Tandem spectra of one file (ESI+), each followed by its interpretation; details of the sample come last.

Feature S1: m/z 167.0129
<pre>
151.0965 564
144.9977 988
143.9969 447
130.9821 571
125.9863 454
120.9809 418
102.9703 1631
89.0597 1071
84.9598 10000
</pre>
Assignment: Reads as inorganic or metal-containing ion. It comes off at 0.4 min.

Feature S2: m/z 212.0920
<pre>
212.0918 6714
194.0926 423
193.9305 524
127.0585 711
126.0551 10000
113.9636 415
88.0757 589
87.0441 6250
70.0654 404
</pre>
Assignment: Ion C10H14NO4+, likely [M+H]+ of C10H13NO4; structure open. A better scan would help confirm this. It comes off at 0.4 min.
Chance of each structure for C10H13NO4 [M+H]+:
  4-(3-hydroxy-2-methyl-4-oxo-1-pyridinyl)butanoic acid, Cc1c(O)c(=O)ccn1CCCC(=O)O, p=0.17
  4-[5-hydroxy-2-(hydroxymethyl)pyridin-1-ium-1-yl]butanoate, O=C([O-])CCC[n+]1cc(O)ccc1CO, p=0.04
  other, p=0.79
Annotated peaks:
  m/z 70.0654 C4H8N+ (C6H6O4 lost)
  m/z 87.0441 C4H7O2+ (C6H7NO2 lost)
  m/z 88.0757 C4H10NO+ (C6H4O3 lost)
  m/z 126.0551 C6H8NO2+ (C4H6O2 lost)
  m/z 212.0918 C10H14NO4+ (precursor)

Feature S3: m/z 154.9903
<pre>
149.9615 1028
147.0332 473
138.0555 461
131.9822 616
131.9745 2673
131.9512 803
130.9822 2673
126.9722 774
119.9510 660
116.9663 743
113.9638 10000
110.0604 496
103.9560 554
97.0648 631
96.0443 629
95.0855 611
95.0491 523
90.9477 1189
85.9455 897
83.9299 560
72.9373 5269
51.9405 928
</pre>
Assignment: Reads as inorganic or metal-containing ion. It comes off at 0.5 min.

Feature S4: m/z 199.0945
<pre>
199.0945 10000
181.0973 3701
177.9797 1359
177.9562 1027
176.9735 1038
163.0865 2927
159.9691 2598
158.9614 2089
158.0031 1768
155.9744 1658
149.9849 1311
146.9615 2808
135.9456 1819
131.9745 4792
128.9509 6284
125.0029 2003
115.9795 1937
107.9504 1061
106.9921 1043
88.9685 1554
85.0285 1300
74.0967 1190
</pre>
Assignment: Best ion formula, uncertain: C8H16NaO4+. This spectrum alone may not be enough to confirm it. Much of the strong signal is not assigned to this ion. It comes off at 0.4 min.

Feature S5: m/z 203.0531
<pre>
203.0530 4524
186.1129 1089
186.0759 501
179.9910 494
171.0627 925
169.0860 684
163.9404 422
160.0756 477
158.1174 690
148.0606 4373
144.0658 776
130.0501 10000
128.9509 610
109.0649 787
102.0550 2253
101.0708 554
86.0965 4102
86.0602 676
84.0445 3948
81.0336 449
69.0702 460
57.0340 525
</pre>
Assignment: Fragments with one fitting formula: 130.0501 C5H8NO3+, 84.0445 C4H6NO+, 57.0340 C3H5O+. Formula: undetermined. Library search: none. It comes off at 0.5 min.

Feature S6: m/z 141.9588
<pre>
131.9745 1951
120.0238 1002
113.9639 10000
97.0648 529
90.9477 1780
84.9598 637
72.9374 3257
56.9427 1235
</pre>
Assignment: Reads as inorganic or metal-containing ion. It comes off at 0.6 min.

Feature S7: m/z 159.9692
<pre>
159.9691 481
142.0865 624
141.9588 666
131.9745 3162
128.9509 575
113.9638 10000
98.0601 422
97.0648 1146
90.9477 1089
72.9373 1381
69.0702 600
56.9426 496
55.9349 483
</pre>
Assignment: Reads as inorganic or metal-containing ion. It comes off at 0.4 min.

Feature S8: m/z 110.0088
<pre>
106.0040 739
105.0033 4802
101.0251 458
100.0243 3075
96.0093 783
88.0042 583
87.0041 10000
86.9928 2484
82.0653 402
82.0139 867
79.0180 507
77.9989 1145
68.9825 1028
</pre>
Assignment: Probably not a sample metabolite as such: magnesium adduct ion, MgC3H4NO2+. It comes off at 0.3 min.

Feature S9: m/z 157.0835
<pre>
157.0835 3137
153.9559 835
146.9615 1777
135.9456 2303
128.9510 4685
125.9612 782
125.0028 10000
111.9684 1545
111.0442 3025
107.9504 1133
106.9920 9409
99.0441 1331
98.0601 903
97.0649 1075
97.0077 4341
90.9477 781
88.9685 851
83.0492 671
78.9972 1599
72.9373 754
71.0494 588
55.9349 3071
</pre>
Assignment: Composition C6H14NaO3+; not identified further. Another ion of the same compound would help confirm this. Much of the strong signal is not assigned to this ion. It comes off at 0.6 min.

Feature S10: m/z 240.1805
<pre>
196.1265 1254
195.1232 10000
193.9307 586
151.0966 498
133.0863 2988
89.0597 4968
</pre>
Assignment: [M+NH4]+ of C10H22O5, probably 3,6,9,12-Tetraoxatetradecan-1-ol, CCOCCOCCOCCOCCO. Class: Organooxygen compounds. It comes off at 0.6 min.
Chance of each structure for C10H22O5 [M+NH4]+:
  3,6,9,12-Tetraoxatetradecan-1-ol, CCOCCOCCOCCOCCO, p=0.72
  other, p=0.28
Annotated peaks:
  m/z 89.0597 C4H9O2+ (C6H17NO3 lost)
  m/z 151.0966 C6H15O4+ from *OCCOCCOCCO
  m/z 195.1232 C8H19O5+ (C2H7N lost)

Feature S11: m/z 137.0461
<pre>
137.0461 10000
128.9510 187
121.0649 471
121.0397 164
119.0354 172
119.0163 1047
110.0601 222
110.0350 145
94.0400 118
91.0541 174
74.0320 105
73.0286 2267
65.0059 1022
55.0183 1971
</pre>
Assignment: Ion C5H5N4O+, likely [M+H]+ of C5H4N4O; structure open. It comes off at 0.3 min.

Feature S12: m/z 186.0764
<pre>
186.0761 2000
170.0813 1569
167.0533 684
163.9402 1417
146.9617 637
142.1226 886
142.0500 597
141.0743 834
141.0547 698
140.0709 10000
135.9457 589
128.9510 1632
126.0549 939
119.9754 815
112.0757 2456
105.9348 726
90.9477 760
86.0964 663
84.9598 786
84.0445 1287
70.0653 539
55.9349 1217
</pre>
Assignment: Best ion formula, uncertain: C8H12NO4+. A better scan would help confirm this. It comes off at 0.4 min.
Annotated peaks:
  m/z 70.0653 C4H8N+ (C4H4O4 lost)
  m/z 84.0445 C4H6NO+ (C4H6O3 lost)
  m/z 86.0964 C5H12N+ (C3O4 lost)
  m/z 112.0757 C6H10NO+ (C2H2O3 lost)
  m/z 126.0549 C6H8NO2+ (C2H4O2 lost)
  m/z 140.0709 C7H10NO2+ (CH2O2 lost)
  m/z 141.0547 C7H9O3+ (CH3NO lost)
  m/z 142.0500 C6H8NO3+ (C2H4O lost)
  m/z 186.0761 C8H12NO4+ (precursor)

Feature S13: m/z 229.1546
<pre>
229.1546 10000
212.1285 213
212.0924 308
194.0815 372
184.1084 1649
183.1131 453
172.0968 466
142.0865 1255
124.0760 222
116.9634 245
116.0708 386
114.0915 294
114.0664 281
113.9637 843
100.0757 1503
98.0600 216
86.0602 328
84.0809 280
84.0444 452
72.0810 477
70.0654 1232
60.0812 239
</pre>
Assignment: Composition C11H21N2O3+; not identified further. It comes off at 0.3 min.
Annotated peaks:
  m/z 60.0812 C3H10N+ (C8H11NO3 lost)
  m/z 70.0654 C4H8N+ (C7H13NO3 lost)
  m/z 72.0810 C4H10N+ (C7H11NO3 lost)
  m/z 84.0444 C4H6NO+ (C7H15NO2 lost)
  m/z 84.0809 C5H10N+ (C6H11NO3 lost)
  m/z 86.0602 C4H8NO+ (C7H13NO2 lost)
  m/z 98.0600 C5H8NO+ (C6H13NO2 lost)
  m/z 100.0757 C5H10NO+ (C6H11NO2 lost)
  m/z 114.0915 C6H12NO+ (C5H9NO2 lost)
  m/z 116.0708 C5H10NO2+ (C6H11NO lost)
  m/z 124.0760 C7H10NO+ (C4H11NO2 lost)
  m/z 142.0865 C7H12NO2+ (C4H9NO lost)
  m/z 172.0968 C8H14NO3+ (C3H7N lost)
  m/z 183.1131 C9H15N2O2+ (C2H6O lost)
  m/z 212.1285 C11H18NO3+ (NH3 lost)
  m/z 229.1546 C11H21N2O3+ (precursor)

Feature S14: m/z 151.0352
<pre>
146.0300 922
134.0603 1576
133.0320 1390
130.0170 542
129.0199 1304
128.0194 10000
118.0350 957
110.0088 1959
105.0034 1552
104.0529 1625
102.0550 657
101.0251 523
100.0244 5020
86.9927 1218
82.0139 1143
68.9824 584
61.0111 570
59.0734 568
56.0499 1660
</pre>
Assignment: Probably not a sample metabolite as such: magnesium adduct ion, MgC5H7N2O2+. A better scan would help confirm this. It comes off at 0.3 min.

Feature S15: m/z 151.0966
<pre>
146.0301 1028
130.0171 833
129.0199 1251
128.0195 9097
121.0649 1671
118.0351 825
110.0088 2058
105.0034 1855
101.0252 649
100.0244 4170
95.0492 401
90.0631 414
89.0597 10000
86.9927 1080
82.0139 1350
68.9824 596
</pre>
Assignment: [M+H]+ of C6H14O4; a weak lead is Triethylene glycol, OCCOCCOCCO or something close to it. Much of the strong signal is not assigned to this ion. It comes off at 0.4 min.

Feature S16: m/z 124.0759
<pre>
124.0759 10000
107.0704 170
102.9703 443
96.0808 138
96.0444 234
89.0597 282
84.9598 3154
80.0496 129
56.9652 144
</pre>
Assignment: Composition C7H10NO+; not identified further. A better scan would help confirm this. It comes off at 0.3 min.

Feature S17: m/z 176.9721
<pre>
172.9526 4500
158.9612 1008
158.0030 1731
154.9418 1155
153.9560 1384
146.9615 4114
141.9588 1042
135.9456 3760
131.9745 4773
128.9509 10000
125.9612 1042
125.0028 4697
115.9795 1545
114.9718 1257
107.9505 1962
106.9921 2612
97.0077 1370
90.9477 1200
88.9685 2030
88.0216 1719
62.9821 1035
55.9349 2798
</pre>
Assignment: Reads as inorganic or metal-containing ion. It comes off at 0.6 min.

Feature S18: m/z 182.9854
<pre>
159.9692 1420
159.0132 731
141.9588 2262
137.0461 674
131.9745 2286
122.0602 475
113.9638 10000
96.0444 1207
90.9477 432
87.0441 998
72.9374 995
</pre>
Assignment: Reads as inorganic or metal-containing ion. It comes off at 0.3 min.

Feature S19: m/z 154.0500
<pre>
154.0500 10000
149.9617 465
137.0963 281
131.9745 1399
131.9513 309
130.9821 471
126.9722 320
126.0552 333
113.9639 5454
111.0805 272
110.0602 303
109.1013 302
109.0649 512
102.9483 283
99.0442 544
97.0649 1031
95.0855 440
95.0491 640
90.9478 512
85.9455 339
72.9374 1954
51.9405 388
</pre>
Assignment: Composition C7H8NO3+; not identified further. A better scan would help confirm this. It comes off at 0.6 min.

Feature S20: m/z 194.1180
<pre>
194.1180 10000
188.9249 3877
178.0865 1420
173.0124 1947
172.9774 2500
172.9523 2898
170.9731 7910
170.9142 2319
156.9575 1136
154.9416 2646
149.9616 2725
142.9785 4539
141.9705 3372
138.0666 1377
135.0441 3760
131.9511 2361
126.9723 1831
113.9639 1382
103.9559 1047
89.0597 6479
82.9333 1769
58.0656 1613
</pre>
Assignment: Best ion formula, uncertain: C11H16NO2+. A better scan would help confirm this. Much of the strong signal is not assigned to this ion. It comes off at 0.5 min.

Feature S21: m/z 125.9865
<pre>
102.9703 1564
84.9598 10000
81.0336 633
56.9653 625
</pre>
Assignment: Probably not a sample metabolite as such: calcium adduct ion, CaC3H4NO2+. It comes off at 0.4 min.

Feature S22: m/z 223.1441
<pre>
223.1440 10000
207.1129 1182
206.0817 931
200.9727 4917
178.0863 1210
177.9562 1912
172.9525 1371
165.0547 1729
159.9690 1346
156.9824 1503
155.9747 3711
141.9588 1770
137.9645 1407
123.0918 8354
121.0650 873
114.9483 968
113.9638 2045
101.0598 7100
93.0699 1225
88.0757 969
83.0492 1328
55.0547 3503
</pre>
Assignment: Best ion formula, uncertain: C12H19N2O2+. It comes off at 0.4 min.
Annotated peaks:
  m/z 55.0547 C4H7+ (C8H12N2O2 lost)
  m/z 83.0492 C5H7O+ (C7H12N2O lost)
  m/z 88.0757 C4H10NO+ (C8H9NO lost)
  m/z 93.0699 C7H9+ (C5H10N2O2 lost)
  m/z 101.0598 C5H9O2+ (C7H10N2 lost)
  m/z 121.0650 C8H9O+ (C4H10N2O lost)
  m/z 123.0918 C7H11N2+ (C5H8O2 lost)
  m/z 178.0863 C10H12NO2+ (C2H7N lost)
  m/z 207.1129 C11H15N2O2+ (CH4 lost)
  m/z 223.1440 C12H19N2O2+ (precursor)

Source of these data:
Organism or sample type: Homo sapiens
MS platform: Q Exactive
Sample: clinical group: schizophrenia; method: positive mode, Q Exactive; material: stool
Study: Schizophrenia and aging study
Accession: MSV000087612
